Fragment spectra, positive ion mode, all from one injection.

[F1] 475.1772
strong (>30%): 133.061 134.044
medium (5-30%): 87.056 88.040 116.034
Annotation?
Low-mass fragments fit 116.034 C4H6NO3+, 88.040 C3H6NO2+, 87.056 C3H7N2O+. RT = 18 s

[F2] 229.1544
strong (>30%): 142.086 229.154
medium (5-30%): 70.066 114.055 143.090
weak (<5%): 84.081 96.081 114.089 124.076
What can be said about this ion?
Tentatively Tmap, CC(C(=O)N1CCCC1C(=O)[O-])[N+](C)(C)C (C11H21N2O3, [M]+). Estimated probability 0.68. RT = 21 s.
Annotated peaks: m/z 229.154 C11H21N2O3+ precursor; m/z 142.086 C7H12NO2+ (loss of C4H9NO); m/z 124.076 C7H10NO+; m/z 114.055 C5H8NO2+; m/z 96.081 C6H10N+; m/z 84.081 C5H10N+; m/z 70.066 C4H8N+
Possible structures (probability): Tmap, CC(C(=O)N1CCCC1C(=O)[O-])[N+](C)(C)C as [M]+, p=0.68; C[N+](C)(C)CCC(=O)N1CCCC1C(=O)O as [M]+ (in silico), p=0.03; not listed, p=0.29

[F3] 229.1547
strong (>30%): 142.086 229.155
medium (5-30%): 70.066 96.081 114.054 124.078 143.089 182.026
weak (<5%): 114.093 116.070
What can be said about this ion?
Tentatively Tmap, CC(C(=O)N1CCCC1C(=O)[O-])[N+](C)(C)C (C11H21N2O3, [M]+). This scan alone may not settle the call. Estimated probability 0.60. RT = 24 s.
Annotated peaks: m/z 229.155 C11H21N2O3+ precursor; m/z 142.086 C7H12NO2+ (loss of C4H9NO); m/z 116.070 C5H10NO2+; m/z 96.081 C6H10N+; m/z 70.066 C4H8N+
Possible structures for C11H20N2O3 [M]+ (probability): Tmap, CC(C(=O)N1CCCC1C(=O)[O-])[N+](C)(C)C, p=0.60; not listed, p=0.40

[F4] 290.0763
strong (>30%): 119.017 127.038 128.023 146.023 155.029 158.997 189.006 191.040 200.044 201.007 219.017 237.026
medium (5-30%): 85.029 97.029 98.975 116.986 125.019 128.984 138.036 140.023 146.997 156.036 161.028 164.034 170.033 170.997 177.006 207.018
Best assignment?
Likely calcium adduct ion: CaC6H20NO9+. Estimated probability 0.55. RT = 24 s

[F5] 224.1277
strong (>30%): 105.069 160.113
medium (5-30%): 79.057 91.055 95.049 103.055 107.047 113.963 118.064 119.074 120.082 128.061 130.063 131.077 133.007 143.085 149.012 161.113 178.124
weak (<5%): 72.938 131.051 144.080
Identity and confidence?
Precursor loses CH2O2 + H2O to 160.113. Low-mass fragments fit 95.049 C6H7O+. RT = 49 s

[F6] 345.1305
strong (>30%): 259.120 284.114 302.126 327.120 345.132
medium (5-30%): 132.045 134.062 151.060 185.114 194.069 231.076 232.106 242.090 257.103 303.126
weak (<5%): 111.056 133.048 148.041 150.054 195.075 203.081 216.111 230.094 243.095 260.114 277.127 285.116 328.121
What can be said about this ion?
Precursor loses H2O to 327.120. Low-mass fragments fit 151.060 C5H11O5+, 111.056 C5H7N2O+. RT = 56 s

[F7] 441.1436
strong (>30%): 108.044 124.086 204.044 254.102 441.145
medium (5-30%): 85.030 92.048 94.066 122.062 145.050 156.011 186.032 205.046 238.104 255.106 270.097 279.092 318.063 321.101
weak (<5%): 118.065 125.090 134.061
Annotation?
[M+H]+ of C18H24N4O7S, probably Cc1cc(C)nc(NS(=O)(=O)c2ccc(NC3OC(CO)C(O)C(O)C3O)cc2)n1. Class: Benzene and substituted derivatives. Estimated probability 0.76. RT = 61 s.
Annotated peaks: m/z 441.145 C18H25N4O7S+ precursor; m/z 318.063 C12H16NO7S+; m/z 270.097 C12H16NO6+; m/z 254.102 C12H16NO5+; m/z 186.032 C6H8N3O2S+; m/z 156.011 C6H6NO2S+; m/z 124.086 C6H10N3+; m/z 118.065 C8H8N+; m/z 108.044 C6H6NO+; m/z 94.066 C6H8N+; m/z 92.048 C6H6N+
Possible structures for C18H24N4O7S [M+H]+ (probability): Cc1cc(C)nc(NS(=O)(=O)c2ccc(NC3OC(CO)C(O)C(O)C3O)cc2)n1, p=0.76; not listed, p=0.24

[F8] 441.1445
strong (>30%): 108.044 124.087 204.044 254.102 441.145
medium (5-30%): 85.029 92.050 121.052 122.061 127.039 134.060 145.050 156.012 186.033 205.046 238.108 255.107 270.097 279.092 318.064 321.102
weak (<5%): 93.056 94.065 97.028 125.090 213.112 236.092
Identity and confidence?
[M+H]+ of C18H24N4O7S, probably Cc1cc(C)nc(NS(=O)(=O)c2ccc(NC3OC(CO)C(O)C(O)C3O)cc2)n1. Estimated probability 0.77. RT = 64 s.
Annotated peaks: m/z 441.145 C18H25N4O7S+ precursor; m/z 321.102 C14H17N4O3S+; m/z 318.064 C12H16NO7S+; m/z 270.097 C12H16NO6+; m/z 254.102 C12H16NO5+; m/z 238.108 C12H16NO4+; m/z 236.092 C12H14NO4+; m/z 213.112 C11H17O4+; m/z 156.012 C6H6NO2S+; m/z 145.050 C6H9O4+; m/z 134.060 C8H8NO+; m/z 127.039 C6H7O3+; m/z 124.087 C6H10N3+; m/z 108.044 C6H6NO+; m/z 97.028 C5H5O2+; m/z 94.065 C6H8N+; m/z 92.050 C6H6N+; m/z 85.029 C4H5O2+
Possible structures for C18H24N4O7S [M+H]+ (probability): Cc1cc(C)nc(NS(=O)(=O)c2ccc(NC3OC(CO)C(O)C(O)C3O)cc2)n1, p=0.77; not listed, p=0.23

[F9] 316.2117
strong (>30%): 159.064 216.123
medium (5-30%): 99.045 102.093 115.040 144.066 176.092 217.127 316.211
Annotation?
Tentatively COC(=O)CCC(=O)OCCN1C(C)(C)CC(O)CC1(C)C (C16H29NO5, [M+H]+). Estimated probability 0.65. RT = 92 s.
Annotated peaks: m/z 316.211 C16H30NO5+ precursor; m/z 216.123 C10H18NO4+; m/z 176.092 C7H14NO4+; m/z 159.064 C7H11O4+; m/z 144.066 C6H10NO3+; m/z 99.045 C5H7O2+
Possible structures for C16H29NO5 [M+H]+ (probability): COC(=O)CCC(=O)OCCN1C(C)(C)CC(O)CC1(C)C, p=0.65; C=C(CC(=O)OC)OOCCN1C(C)(C)CC(O)CC1(C)C, p=0.06; COC(=O)CCC(=O)OCCN1C(C)(C)CCC(O)C1(C)C, p=0.03; not listed, p=0.26

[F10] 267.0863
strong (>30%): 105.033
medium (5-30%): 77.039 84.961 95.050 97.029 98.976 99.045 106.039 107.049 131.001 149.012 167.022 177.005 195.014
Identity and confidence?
Precursor loses C6H10O5 to 105.033. Low-mass fragments fit 107.049 C7H7O+, 97.029 C5H5O2+, 77.039 C6H5+. RT = 96 s

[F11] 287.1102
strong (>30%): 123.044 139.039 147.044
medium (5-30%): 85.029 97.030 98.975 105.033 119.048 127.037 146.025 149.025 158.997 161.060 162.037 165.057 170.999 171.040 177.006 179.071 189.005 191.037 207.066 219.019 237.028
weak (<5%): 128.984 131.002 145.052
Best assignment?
Ranked ion formulas (unconfirmed): C11H20NaO7+ 0.13. Low-mass fragments fit 123.044 C7H7O2+, 105.033 C7H5O+, 85.029 C4H5O2+. RT = 105 s

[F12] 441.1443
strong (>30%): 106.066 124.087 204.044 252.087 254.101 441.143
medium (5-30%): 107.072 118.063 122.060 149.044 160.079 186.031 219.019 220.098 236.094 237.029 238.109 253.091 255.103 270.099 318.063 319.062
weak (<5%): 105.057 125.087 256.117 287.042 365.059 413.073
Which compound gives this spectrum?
Ranked ion formulas (unconfirmed): C18H25N4O7S+ 0.33. Low-mass fragments fit 149.044 C5H9O5+, 124.087 C6H10N3+, 122.060 C7H8NO+, 106.066 C7H8N+. RT = 118 s

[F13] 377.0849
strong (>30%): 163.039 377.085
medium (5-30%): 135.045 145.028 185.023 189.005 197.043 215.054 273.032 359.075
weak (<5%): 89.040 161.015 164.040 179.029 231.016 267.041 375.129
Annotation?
Tentatively Chlorogenic Acid, O=C(C=Cc1ccc(O)c(O)c1)OC1CC(O)(C(=O)O)CC(O)C1O (C16H18O9, [M+Na]+). Estimated probability 0.55. RT = 123 s.
Annotated peaks: m/z 377.085 C16H18NaO9+ precursor; m/z 359.075 C16H16NaO8+ (loss of H2O); m/z 215.054 C9H11O6+; m/z 163.039 C9H7O3+; m/z 145.028 C9H5O2+; m/z 135.045 C8H7O2+
Possible structures for C16H18O9 [M+Na]+ (probability): Chlorogenic Acid, O=C(C=Cc1ccc(O)c(O)c1)OC1CC(O)(C(=O)O)CC(O)C1O, p=0.55; Cryptochlorogenic acid, O=C(C=Cc1ccc(O)c(O)c1)OC1C(O)CC(O)(C(=O)O)CC1O, p=0.13; 1-Caffeoylquinic acid, O=C(C=Cc1ccc(O)c(O)c1)OC1(C(=O)O)CC(O)C(O)C(O)C1, p=0.05; not listed, p=0.27

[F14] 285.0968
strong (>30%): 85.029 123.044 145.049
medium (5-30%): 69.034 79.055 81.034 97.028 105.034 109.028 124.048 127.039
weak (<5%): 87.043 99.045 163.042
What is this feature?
Likely Benzoyl-beta-D-glucoside, O=C(OC1OC(CO)C(O)C(O)C1O)c1ccccc1 or a close isomer (C13H16O7, [M+H]+). Class: Organooxygen compounds. Estimated probability 0.75. RT = 129 s.
Annotated peaks: m/z 145.049 C6H9O4+; m/z 127.039 C6H7O3+; m/z 123.044 C7H7O2+; m/z 109.028 C6H5O2+; m/z 105.034 C7H5O+; m/z 97.028 C5H5O2+; m/z 87.043 C4H7O2+; m/z 85.029 C4H5O2+; m/z 81.034 C5H5O+; m/z 79.055 C6H7+; m/z 69.034 C4H5O+
Possible structures for C13H16O7 [M+H]+ (probability): Benzoyl-beta-D-glucoside, O=C(OC1OC(CO)C(O)C(O)C1O)c1ccccc1, p=0.75; not listed, p=0.25

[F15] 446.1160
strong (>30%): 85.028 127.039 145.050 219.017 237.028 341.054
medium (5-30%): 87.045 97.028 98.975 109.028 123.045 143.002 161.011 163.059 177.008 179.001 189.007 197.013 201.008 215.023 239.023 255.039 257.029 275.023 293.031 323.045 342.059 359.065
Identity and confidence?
Low-mass fragments fit 145.050 C6H9O4+, 127.039 C6H7O3+, 109.028 C6H5O2+, 97.028 C5H5O2+, 85.028 C4H5O2+. RT = 132 s

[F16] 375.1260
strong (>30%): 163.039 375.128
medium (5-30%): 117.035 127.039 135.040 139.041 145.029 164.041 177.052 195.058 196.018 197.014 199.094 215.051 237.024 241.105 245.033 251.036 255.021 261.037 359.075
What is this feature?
Ion formula probably C14H24NaO10+. Estimated probability 0.64. RT = 157 s.
Annotated peaks: m/z 375.128 C14H24NaO10+ precursor; m/z 251.036 C6H12NaO9+; m/z 241.105 C10H18NaO5+; m/z 237.024 C7H9O9+; m/z 199.094 C8H16NaO4+; m/z 177.052 C8H10NaO3+; m/z 163.039 C9H7O3+; m/z 127.039 C6H7O3+

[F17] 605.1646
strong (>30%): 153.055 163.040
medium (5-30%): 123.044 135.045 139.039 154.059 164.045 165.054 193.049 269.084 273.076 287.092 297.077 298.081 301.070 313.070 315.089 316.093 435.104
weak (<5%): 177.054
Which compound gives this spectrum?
Likely formula C32H28O12 ([M+H]+, ion C32H29O12+). Class: Flavonoids. Estimated probability 0.89. RT = 165 s.
Annotated peaks: m/z 313.070 C17H13O6+; m/z 301.070 C16H13O6+; m/z 273.076 C15H13O5+; m/z 193.049 C10H9O4+; m/z 177.054 C10H9O3+; m/z 165.054 C9H9O3+; m/z 163.040 C9H7O3+; m/z 153.055 C8H9O3+; m/z 139.039 C7H7O3+; m/z 123.044 C7H7O2+

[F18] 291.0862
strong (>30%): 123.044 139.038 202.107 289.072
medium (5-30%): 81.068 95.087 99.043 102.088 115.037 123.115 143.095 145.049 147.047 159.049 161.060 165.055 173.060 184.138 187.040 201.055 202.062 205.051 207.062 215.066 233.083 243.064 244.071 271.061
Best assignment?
Composition C15H15O6+; not identified further. RT = 181 s

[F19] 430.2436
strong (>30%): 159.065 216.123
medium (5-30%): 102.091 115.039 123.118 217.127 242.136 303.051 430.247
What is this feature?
[M+H]+ of C21H35NO8, probably COC(=O)CCC(=O)OCCN1C(C)(C)CC(OC(=O)CCC(=O)OC)CC1(C)C. Estimated probability 0.78. RT = 204 s.
Annotated peaks: m/z 430.247 C21H36NO8+ precursor; m/z 216.123 C10H18NO4+; m/z 159.065 C7H11O4+; m/z 123.118 C9H15+; m/z 115.039 C5H7O3+; m/z 102.091 C5H12NO+
Possible structures for C21H35NO8 [M+H]+ (probability): COC(=O)CCC(=O)OCCN1C(C)(C)CC(OC(=O)CCC(=O)OC)CC1(C)C, p=0.78; not listed, p=0.22

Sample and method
Organism: Malus domestica
MS platform: maXis
Sample: strain: Granny; material: apple cider
